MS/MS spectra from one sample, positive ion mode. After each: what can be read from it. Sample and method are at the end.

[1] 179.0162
- 170.9983 690
- 170.9410 431
- 155.9756 496
- 152.9627 431
- 119.9637 345
- 119.0468 388
- 119.0081 1078
- 118.0000 690
- 102.9937 302
- 102.8909 711
- 102.0048 453
- 101.0028 10000 = C2H6NaOS+ (C2H6OS lost)
- 100.9195 560
- 91.0548 668
- 84.9608 302
- 79.0232 560
What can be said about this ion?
Ion formula probably C4H12NaO2S2+. This scan alone may not settle the call. (p = 0.69). Eluted at 5.5 min.

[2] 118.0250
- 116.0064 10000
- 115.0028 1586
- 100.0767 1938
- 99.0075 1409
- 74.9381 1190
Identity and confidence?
No confident formula. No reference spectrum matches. Eluted at 5.5 min.

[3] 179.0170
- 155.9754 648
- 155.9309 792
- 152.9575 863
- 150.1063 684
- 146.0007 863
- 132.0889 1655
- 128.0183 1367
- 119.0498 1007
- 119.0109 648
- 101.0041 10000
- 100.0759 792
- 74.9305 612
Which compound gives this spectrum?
Ion formula probably C4H12NaO2S2+. Another ion of the same compound would help confirm this. Eluted at 5.5 min.

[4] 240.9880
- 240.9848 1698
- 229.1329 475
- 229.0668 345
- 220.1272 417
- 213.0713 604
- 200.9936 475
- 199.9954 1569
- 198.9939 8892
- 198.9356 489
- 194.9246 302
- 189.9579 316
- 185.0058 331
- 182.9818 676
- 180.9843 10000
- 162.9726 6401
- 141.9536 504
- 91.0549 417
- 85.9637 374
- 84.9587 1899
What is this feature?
Likely inorganic or metal-containing ion. (p = 0.80). Eluted at 5.5 min.

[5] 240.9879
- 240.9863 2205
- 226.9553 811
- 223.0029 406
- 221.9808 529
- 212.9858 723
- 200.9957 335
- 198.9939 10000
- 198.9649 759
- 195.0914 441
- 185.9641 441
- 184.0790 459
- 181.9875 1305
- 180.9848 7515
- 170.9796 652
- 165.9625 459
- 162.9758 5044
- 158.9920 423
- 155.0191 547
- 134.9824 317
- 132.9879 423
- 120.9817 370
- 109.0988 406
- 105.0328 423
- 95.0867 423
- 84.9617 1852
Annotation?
Likely inorganic or metal-containing ion. (p = 0.80). Eluted at 5.5 min.

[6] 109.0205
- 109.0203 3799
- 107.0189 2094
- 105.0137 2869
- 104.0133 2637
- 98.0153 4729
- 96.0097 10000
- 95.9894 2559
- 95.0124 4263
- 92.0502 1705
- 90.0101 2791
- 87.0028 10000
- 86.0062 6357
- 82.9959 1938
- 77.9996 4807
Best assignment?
No confident formula. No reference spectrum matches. Eluted at 5.5 min.

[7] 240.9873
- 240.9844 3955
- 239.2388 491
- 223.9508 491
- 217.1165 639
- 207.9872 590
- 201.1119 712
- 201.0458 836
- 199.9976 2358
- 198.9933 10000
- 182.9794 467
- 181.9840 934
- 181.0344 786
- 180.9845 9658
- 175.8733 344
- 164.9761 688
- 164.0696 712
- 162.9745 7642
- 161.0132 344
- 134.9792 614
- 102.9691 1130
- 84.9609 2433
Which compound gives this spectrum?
Likely inorganic or metal-containing ion. (p = 0.80). Eluted at 5.5 min.

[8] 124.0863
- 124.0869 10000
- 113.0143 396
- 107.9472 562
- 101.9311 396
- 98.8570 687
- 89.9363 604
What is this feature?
Ion formula probably C6H10N3+. This scan alone may not settle the call. Eluted at 5.6 min.

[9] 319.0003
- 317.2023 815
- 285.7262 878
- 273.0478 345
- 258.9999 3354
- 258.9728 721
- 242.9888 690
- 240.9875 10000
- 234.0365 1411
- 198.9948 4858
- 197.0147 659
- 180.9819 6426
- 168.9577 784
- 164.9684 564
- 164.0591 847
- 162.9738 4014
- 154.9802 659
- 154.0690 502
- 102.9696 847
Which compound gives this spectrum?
Probably not a sample metabolite as such: iron adduct ion, FeC6H17NO8S+. (p = 0.56). Eluted at 5.6 min.

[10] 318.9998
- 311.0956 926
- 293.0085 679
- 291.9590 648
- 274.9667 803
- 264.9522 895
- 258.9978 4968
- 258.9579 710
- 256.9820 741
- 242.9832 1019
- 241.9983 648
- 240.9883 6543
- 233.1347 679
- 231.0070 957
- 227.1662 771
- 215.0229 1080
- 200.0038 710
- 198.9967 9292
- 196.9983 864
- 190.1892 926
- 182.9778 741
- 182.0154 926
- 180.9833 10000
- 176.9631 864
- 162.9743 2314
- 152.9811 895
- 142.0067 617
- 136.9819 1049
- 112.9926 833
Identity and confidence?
Probably not a sample metabolite as such: iron adduct ion, FeC6H17NO8S+. (p = 0.56). Eluted at 5.6 min.

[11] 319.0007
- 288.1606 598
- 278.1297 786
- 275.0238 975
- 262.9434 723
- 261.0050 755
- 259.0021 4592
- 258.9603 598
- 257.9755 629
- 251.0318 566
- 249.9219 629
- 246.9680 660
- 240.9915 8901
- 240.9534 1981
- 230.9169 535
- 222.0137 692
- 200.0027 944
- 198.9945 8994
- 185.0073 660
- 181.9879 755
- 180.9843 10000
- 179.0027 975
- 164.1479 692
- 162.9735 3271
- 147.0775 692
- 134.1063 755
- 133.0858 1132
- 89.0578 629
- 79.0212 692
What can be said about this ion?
Probably not a sample metabolite as such: iron adduct ion, FeC6H17NO8S+. (p = 0.56). Eluted at 5.8 min.

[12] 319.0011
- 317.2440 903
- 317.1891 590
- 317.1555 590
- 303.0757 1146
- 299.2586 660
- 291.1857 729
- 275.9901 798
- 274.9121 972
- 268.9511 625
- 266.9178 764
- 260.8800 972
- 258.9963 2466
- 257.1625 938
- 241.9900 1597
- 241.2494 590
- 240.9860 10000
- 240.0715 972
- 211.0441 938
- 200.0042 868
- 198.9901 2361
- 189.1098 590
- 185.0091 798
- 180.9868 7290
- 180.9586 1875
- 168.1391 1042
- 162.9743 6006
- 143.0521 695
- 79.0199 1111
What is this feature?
Probably not a sample metabolite as such: iron adduct ion, FeC6H17NO8S+. (p = 0.56). Eluted at 5.8 min.

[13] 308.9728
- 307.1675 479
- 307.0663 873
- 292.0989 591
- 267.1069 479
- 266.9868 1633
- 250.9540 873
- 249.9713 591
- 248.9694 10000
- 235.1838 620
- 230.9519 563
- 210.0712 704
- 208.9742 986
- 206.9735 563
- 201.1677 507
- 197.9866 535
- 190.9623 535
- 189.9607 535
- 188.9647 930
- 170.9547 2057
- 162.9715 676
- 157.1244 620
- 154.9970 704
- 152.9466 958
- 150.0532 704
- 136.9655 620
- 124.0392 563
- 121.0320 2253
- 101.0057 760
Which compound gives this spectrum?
No confident formula. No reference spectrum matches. Eluted at 5.8 min.

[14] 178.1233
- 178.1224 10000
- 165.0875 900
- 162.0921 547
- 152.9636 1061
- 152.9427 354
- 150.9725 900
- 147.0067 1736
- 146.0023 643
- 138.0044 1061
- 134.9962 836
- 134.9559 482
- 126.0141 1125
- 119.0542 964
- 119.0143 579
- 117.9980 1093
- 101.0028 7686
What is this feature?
Ion formula probably C11H16NO+. This scan alone may not settle the call. Some main peaks are unassigned, so the spectrum may be mixed. Eluted at 5.9 min.

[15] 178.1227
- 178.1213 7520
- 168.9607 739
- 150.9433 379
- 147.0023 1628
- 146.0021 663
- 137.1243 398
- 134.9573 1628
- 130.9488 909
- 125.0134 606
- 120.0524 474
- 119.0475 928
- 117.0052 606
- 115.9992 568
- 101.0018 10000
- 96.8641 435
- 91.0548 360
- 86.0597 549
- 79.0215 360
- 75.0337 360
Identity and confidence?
Ion formula probably C11H16NO+. This scan alone may not settle the call. Some main peaks are unassigned, so the spectrum may be mixed. Eluted at 6.0 min.

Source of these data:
Acquired on: maXis
Sample: run type: blank
Dataset: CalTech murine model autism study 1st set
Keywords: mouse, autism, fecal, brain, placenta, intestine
